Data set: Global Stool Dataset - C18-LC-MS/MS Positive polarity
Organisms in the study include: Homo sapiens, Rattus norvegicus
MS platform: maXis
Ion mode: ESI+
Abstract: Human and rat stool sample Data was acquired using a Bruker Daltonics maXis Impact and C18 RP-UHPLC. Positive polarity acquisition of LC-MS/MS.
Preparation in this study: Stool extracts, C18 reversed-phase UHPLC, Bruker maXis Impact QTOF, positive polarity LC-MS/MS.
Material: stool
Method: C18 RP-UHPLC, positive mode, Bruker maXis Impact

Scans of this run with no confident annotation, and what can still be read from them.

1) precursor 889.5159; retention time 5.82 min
302.1466|100.0
465.2200|42.3
227.1704|39.7 (C8H19N8+)
588.3749|32.0
188.0699|31.5 (C11H10NO2+)
155.0690|30.4 (C8H11O3+)
327.2474|29.2 (C15H31N6O2+)
376.2232|28.1
425.3100|28.1
397.3245|27.0
326.2437|26.6 (C17H32N3O3+)
489.3041|24.4
303.1519|23.5
169.0952|22.9 (C6H11N5O+•)
173.0798|22.9 (C8H13O4+)
213.1078|22.0
445.2792|22.0
383.1671|21.6
249.1605|19.4 (C14H21N2O2+)
121.0834|18.8
447.3243|18.4
312.2241|18.1 (C11H30N5O5+)
755.2119|18.1
754.2179|17.7
615.3428|17.5
658.6570|17.3
673.3691|17.1
777.3087|16.8
-> [M+H]+ of C47H68N8O9; a weak lead is CC(C)CC(N)C(=O)NC(CC(C)C)C(=O)NC(C(=O)NC(C(=O)NC(Cc1ccc(O)cc1)C(=O)N1CCCC1C(=O)NC(Cc1c[nH]c2ccccc12)C(=O)O)C(C)C)C(C)C or something close to it. Class: Polypeptides.
Structure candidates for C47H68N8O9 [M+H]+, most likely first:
- CC(C)CC(N)C(=O)NC(CC(C)C)C(=O)NC(C(=O)NC(C(=O)NC(Cc1ccc(O)cc1)C(=O)N1CCCC1C(=O)NC(Cc1c[nH]c2ccccc12)C(=O)O)C(C)C)C(C)C 0.24
- none of these 0.76

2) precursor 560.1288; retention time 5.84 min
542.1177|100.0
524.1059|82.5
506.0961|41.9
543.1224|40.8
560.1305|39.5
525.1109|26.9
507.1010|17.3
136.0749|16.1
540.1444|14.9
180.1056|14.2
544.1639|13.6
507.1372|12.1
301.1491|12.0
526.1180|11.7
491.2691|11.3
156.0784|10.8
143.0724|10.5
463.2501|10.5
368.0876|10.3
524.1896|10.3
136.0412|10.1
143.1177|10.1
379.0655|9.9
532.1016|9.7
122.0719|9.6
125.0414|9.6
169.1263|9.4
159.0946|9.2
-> Tentative formulas, best first: C26H21F3N3O8+, score 0.20. Precursor loses H2O to 542.1177, 2 H2O to 524.1059, 3 H2O to 506.0961. Low-mass fragments fit 143.1177 C7H15N2O+.

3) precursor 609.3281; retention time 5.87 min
180.1014|100.0 (C10H14NO2+)
303.1704|33.4 (C17H23N2O3+)
124.0757|13.6 (C7H10NO+)
181.1052|10.4
182.0815|6.6 (C9H12NO3+)
304.1758|6.2
317.1451|5.7 (C12H21N4O6+)
136.0713|5.6 (C3H10N3O3+)
287.1354|5.6
134.0974|3.7
217.1025|3.6
484.2474|3.6
486.2482|3.6
267.0898|3.4
120.0844|3.4
358.1816|3.3
487.2419|3.3
182.1053|3.2
138.0880|3.2
389.1083|3.1
385.2046|3.0
532.2760|3.0
368.1315|2.9
187.1586|2.9
129.1051|2.9
500.1426|2.9
295.2044|2.8
312.0253|2.8
-> C33H45N4O7+; most likely C33H44N4O7 as [M+H]+. No structure assigned. Class: Tetrapyrroles and derivatives.
Structure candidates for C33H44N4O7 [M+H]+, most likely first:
- CCC1=C(C)C(Cc2[nH]c(Cc3[nH]c(CC4NC(=O)C(C)=C4CCO)c(C)c3CCC(=O)O)c(CCC(=O)O)c2C)NC1=O 0.30
- CC=C1C(=O)NC(Cc2[nH]c(Cc3[nH]c(=CC4NC(=O)C(C)C4CC)c(=CO)c3CCC(=O)O)c(CCC(=O)O)c2C)C1C 0.04
- CCC1C(=O)NC(Cc2[nH]c(Cc3[nH]c(C=C4NC(=O)C(C)C4CC)c(C)c3CCC(=O)O)c(CCC(=O)O)c2C)C1=CO 0.04
- none of these 0.62

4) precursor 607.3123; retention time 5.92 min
180.1012|100.0 (C10H14NO2+)
303.1671|56.5
181.1045|18.5
182.0814|18.2 (C9H12NO3+)
347.1598|11.9 (C18H23N2O5+)
482.2257|11.8 (C26H32N3O6+)
164.0724|11.5
304.1713|9.9
229.1250|9.4
287.1433|7.8 (C21H19O+)
129.1004|7.6
145.0934|7.1
326.1707|6.9 (C15H24N3O5+)
428.1330|6.8
241.0294|6.7
380.0957|6.7
318.2143|6.6
529.6194|6.4
295.0816|6.2
409.0768|6.2 (C19H13N4O7+)
124.0736|6.0
183.0838|6.0
298.9868|6.0
271.0532|5.9
286.1224|5.8 (C20H16NO+)
313.1956|5.8
266.1712|5.7
449.0625|5.7
-> C33H43N4O7+; most likely C33H42N4O7 as [M+H]+. No structure assigned.

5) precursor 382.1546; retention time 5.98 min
182.0472|100.0 (C5H12NO4S+)
250.1110|46.3 (C11H16N5S+)
194.0495|20.1 (C7H8N5S+)
225.0764|17.6
347.0641|16.0
382.1588|14.7
202.1312|14.6
331.2131|11.9
105.0705|11.7 (C8H9+)
225.1287|11.7
302.0650|11.5
207.9575|11.2
212.1404|11.0
215.0455|11.0 (C11H7N2O3+)
189.1314|10.5
193.0399|10.4
209.1114|10.4
335.1271|10.4
181.9390|10.1
174.0663|9.8 (C9H8N3O+)
119.0535|9.7
154.0482|9.7
164.1486|9.7
231.9693|9.6
365.2668|9.6
126.0950|9.3
244.0053|9.3
291.0660|9.3
-> Tentatively CSc1nc(NCC=C(C)C)c2ncn(C3OC(CO)C(O)C3O)c2n1 (C16H23N5O4S, [M+H]+).
Structure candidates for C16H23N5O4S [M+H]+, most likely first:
- CSc1nc(NCC=C(C)C)c2ncn(C3OC(CO)C(O)C3O)c2n1 0.67
- none of these 0.33

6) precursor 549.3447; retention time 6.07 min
300.1805|100.0 (C18H24N2O2+•)
299.1757|50.7 (C18H23N2O2+)
549.3377|23.9 (precursor)
425.2653|17.6 (C27H37O4+)
301.1871|14.0 (C13H25N4O4+)
424.2581|10.9 (C25H34N3O3+)
426.2695|9.5
512.1914|7.5
227.1086|7.2
227.1535|6.5 (C15H19N2+)
547.3224|6.0
530.2017|5.3
515.4022|5.1
302.1793|5.0
511.1841|5.0
458.2961|4.8
393.1098|4.8
138.1019|4.7 (C7H12N3+)
172.0625|4.4
353.2393|4.4
277.1534|4.3 (C15H21N2O3+)
511.2903|4.3
357.2142|4.2 (C21H29N2O3+)
164.0669|4.1 (C4H10N3O4+)
511.9783|4.0
191.0669|3.9
182.0891|3.9
235.1212|3.9
-> C32H45N4O4+; most likely C32H44N4O4 as [M+H]+. No structure assigned. A better scan would help confirm this.

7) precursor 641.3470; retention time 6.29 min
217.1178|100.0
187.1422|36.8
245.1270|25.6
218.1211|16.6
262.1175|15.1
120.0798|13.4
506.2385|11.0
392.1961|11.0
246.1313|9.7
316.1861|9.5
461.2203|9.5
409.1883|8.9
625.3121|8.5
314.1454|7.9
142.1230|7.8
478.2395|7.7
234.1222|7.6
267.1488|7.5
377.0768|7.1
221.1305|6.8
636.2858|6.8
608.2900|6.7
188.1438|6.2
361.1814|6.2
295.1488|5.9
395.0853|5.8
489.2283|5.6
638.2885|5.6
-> Low-mass fragments fit 142.1230 C8H16NO+, 120.0798 C8H10N+.

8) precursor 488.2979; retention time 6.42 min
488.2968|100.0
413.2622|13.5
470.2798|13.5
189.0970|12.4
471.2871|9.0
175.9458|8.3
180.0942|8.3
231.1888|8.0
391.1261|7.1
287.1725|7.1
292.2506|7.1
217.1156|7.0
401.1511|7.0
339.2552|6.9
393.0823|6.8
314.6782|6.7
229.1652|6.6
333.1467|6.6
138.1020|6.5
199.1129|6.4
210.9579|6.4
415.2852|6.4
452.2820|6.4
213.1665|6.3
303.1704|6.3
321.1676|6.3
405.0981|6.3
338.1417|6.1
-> Best ion formula, uncertain: C26H43NNaO6+.
